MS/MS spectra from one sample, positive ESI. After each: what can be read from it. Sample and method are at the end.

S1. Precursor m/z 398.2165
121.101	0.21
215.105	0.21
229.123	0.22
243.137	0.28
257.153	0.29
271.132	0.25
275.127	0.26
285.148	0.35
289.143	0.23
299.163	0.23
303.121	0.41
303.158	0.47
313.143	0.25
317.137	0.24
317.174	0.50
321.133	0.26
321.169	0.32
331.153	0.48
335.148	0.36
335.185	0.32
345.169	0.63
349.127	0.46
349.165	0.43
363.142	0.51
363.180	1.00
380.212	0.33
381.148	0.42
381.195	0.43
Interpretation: Fragments with one fitting formula: 121.101 C9H13+. Retention 7.1 min.

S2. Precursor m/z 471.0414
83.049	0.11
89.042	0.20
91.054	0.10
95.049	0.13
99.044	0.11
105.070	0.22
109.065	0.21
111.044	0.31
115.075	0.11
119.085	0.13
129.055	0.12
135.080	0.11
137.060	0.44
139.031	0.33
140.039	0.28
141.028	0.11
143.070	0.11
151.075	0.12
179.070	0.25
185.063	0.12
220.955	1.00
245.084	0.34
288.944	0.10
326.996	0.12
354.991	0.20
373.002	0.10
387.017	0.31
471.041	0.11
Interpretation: Fragments with one fitting formula: 143.070 C7H11O3+, 137.060 C8H9O2+, 135.080 C9H11O+, 129.055 C6H9O3+, 119.085 C9H11+, 115.075 C6H11O2+, 111.044 C6H7O2+, 109.065 C7H9O+, 105.070 C8H9+, 99.044 C5H7O2+, 95.049 C6H7O+, 91.054 C7H7+, 83.049 C5H7O+. Retention 7.0 min.

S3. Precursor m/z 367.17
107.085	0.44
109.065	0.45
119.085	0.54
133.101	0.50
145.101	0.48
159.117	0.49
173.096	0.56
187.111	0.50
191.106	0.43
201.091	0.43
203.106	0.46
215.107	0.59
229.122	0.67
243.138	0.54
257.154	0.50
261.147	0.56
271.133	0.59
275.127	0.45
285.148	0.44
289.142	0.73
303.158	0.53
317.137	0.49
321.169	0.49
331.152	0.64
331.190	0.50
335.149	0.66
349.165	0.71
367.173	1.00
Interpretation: Probably not a sample metabolite as such: calcium adduct ion, CaC14H33NO5S+. (p = 0.51). Retention 7.0 min.

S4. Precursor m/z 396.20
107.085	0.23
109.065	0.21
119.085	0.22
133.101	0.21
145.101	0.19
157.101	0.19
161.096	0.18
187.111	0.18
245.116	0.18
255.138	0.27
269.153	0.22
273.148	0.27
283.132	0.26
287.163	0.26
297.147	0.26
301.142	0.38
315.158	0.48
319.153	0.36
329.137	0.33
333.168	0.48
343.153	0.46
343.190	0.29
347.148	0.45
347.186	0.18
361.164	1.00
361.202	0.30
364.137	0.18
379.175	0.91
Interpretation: Fragments with one fitting formula: 157.101 C12H13+, 119.085 C9H11+, 109.065 C7H9O+, 107.085 C8H11+. Retention 7.1 min.

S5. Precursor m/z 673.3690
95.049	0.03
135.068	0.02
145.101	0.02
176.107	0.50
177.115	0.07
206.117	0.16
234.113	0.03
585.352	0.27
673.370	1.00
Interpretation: Fragments with one fitting formula: 95.049 C6H7O+. Retention 6.9 min.

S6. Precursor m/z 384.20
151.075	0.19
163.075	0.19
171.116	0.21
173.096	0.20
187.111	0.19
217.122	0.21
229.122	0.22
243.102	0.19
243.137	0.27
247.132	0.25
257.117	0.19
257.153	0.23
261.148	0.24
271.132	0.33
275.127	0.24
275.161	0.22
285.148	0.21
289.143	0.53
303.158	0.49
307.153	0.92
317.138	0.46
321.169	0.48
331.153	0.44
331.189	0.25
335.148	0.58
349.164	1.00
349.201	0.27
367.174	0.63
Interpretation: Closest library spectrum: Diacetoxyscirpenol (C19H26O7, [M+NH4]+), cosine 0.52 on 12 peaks; too weak to name it. Fragments with one fitting formula: 171.116 C13H15+. Retention 6.9 min.

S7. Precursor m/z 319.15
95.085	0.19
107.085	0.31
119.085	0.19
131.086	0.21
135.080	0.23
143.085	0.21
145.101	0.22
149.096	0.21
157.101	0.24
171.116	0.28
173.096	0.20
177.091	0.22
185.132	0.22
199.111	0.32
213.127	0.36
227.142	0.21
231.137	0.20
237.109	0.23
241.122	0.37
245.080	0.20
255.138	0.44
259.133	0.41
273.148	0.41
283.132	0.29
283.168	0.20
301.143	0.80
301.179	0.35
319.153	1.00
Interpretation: Fragments with one fitting formula: 157.101 C12H13+, 149.096 C10H13O+, 143.085 C11H11+, 135.080 C9H11O+, 131.086 C10H11+, 119.085 C9H11+, 107.085 C8H11+, 95.085 C7H11+. Retention 6.9 min.

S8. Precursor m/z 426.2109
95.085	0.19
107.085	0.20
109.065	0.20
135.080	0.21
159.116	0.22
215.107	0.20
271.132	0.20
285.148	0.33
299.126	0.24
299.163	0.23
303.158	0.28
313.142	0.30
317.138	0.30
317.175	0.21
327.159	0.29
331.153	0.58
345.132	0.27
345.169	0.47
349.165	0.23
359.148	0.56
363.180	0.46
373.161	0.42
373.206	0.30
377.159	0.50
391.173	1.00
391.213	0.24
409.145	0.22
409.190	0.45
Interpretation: Fragments with one fitting formula: 159.116 C12H15+, 109.065 C7H9O+, 107.085 C8H11+, 95.085 C7H11+. Retention 6.8 min.

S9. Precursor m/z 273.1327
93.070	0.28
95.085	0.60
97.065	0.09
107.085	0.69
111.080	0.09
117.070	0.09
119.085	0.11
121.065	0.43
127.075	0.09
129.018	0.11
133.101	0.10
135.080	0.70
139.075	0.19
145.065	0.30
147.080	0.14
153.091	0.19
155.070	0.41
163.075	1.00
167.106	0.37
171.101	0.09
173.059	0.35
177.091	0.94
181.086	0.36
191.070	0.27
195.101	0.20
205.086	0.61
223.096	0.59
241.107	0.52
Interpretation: Fragments with one fitting formula: 171.101 C9H15O3+, 155.070 C8H11O3+, 135.080 C9H11O+, 129.018 C5H5O4+, 127.075 C7H11O2+, 121.065 C8H9O+, 119.085 C9H11+, 111.080 C7H11O+, 107.085 C8H11+, 97.065 C6H9O+, 95.085 C7H11+, 93.070 C7H9+. Retention 7.1 min.

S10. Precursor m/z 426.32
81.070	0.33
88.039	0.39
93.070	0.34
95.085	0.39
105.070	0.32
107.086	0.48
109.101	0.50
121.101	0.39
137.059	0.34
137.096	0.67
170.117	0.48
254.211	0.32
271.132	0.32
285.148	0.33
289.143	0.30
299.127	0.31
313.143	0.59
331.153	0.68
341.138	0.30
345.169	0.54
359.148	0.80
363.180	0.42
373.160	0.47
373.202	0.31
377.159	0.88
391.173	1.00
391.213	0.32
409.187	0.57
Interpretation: Fragments with one fitting formula: 170.117 C9H16NO2+, 137.096 C9H13O+, 121.101 C9H13+, 109.101 C8H13+, 107.086 C8H11+, 105.070 C8H9+, 95.085 C7H11+, 93.070 C7H9+, 88.039 C3H6NO2+, 81.070 C6H9+. Retention 7.2 min.

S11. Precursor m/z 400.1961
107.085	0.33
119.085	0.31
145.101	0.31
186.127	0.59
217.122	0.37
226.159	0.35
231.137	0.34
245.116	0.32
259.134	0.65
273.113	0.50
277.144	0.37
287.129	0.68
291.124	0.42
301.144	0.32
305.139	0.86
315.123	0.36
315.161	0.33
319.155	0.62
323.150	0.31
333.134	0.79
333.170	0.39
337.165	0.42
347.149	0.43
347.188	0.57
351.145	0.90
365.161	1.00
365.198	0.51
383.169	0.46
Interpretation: Fragments with one fitting formula: 119.085 C9H11+, 107.085 C8H11+. Retention 6.9 min.

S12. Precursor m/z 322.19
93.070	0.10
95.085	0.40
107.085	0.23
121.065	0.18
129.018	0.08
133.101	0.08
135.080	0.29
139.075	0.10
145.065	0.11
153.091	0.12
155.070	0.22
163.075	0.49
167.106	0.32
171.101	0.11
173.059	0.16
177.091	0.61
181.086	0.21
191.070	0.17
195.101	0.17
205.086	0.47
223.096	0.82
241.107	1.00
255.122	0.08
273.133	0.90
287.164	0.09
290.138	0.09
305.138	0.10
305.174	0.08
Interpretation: Fragments with one fitting formula: 171.101 C9H15O3+, 135.080 C9H11O+, 121.065 C8H9O+, 107.085 C8H11+, 95.085 C7H11+, 93.070 C7H9+. Retention 7.1 min.

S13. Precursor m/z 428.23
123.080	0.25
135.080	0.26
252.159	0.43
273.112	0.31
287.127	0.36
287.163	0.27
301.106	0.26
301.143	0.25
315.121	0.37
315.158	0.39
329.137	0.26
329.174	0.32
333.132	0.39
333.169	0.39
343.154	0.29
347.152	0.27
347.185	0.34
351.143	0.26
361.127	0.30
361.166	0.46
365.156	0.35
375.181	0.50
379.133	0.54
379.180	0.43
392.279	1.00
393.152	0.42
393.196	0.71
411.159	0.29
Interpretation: Fragments with one fitting formula: 135.080 C9H11O+, 123.080 C8H11O+. Retention 6.9 min.

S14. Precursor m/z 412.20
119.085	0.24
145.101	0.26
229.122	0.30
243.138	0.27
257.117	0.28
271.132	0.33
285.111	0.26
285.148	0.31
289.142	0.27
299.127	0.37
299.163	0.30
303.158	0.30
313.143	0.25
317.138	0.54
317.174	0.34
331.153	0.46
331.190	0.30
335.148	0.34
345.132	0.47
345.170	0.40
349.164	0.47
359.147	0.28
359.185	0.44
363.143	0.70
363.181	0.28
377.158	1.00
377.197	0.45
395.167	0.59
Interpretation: Fragments with one fitting formula: 119.085 C9H11+. Retention 7.0 min.

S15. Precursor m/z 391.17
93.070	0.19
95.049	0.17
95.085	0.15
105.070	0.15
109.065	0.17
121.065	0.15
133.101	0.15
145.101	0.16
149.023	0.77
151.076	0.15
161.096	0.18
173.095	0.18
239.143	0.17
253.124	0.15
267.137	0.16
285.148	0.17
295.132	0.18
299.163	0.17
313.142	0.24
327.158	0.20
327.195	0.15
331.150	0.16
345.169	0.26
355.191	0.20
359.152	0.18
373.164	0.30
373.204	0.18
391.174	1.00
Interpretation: Probably not a sample metabolite as such: calcium adduct ion, CaC16H33NO5S+. (p = 0.53). Retention 6.8 min.

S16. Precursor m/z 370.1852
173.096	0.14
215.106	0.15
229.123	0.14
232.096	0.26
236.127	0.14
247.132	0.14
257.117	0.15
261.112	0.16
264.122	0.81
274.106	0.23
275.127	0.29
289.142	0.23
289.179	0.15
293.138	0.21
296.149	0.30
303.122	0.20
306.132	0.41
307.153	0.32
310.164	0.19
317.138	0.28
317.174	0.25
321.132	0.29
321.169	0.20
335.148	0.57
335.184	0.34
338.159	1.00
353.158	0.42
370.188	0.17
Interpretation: Unassigned. Retention 6.7 min.

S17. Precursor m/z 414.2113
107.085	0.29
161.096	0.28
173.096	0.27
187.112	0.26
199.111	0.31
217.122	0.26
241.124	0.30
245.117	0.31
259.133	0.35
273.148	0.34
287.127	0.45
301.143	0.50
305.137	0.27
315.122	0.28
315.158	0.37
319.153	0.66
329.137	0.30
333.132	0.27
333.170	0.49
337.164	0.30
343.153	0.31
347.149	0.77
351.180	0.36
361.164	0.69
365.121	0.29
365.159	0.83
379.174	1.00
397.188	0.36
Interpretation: Fragments with one fitting formula: 107.085 C8H11+. Retention 7.0 min.

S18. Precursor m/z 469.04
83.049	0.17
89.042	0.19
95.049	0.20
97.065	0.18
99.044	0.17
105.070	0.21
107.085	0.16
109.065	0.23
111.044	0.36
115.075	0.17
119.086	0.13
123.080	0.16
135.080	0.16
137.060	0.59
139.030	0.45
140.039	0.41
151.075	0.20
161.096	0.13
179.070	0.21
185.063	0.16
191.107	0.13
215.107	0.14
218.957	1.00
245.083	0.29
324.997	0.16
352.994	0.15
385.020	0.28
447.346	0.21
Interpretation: Fragments with one fitting formula: 135.080 C9H11O+, 123.080 C8H11O+, 119.086 C9H11+, 115.075 C6H11O2+, 111.044 C6H7O2+, 109.065 C7H9O+, 107.085 C8H11+, 105.070 C8H9+, 99.044 C5H7O2+, 97.065 C6H9O+, 95.049 C6H7O+, 83.049 C5H7O+. Retention 7.0 min.

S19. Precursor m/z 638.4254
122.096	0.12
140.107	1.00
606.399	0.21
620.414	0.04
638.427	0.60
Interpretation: Fragments with one fitting formula: 140.107 C8H14NO+, 122.096 C8H12N+. Retention 6.8 min.
